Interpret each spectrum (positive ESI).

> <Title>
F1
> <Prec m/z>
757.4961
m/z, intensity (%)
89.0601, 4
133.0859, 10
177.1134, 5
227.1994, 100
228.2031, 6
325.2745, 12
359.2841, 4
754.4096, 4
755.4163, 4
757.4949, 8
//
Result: Ion formula probably C37H73O15+. Estimated probability 0.58. Observed at 397 s.
Annotated peaks: 89.0601 C4H9O2+ | 227.1994 C14H27O2+ | 325.2745 C20H37O3+ | 757.4949 precursor

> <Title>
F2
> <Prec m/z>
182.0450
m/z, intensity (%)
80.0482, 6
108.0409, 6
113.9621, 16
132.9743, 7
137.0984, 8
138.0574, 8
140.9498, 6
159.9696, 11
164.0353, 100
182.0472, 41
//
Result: Ion formula probably C8H8NO4+. A better scan would help confirm this. Observed at 108 s.

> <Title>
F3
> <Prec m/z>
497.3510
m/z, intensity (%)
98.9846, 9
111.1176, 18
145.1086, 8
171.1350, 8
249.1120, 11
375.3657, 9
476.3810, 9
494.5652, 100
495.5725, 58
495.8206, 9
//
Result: Formula: undetermined. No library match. Observed at 507 s.

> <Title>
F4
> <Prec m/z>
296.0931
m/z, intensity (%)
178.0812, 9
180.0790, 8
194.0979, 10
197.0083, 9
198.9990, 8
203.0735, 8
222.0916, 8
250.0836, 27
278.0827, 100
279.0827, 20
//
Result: Losses from the precursor: H2O to 278.0827. Formula: undetermined. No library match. Observed at 252 s.

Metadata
Species: Homo sapiens
Mass spectrometer: maXis
Study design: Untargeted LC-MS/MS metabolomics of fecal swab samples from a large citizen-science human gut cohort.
Material: feces
Extract: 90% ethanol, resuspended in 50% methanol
Clinical group: unhealthy (not otherwise specified)
Data set: AmericanGut3K dataset
Keywords: Fecal
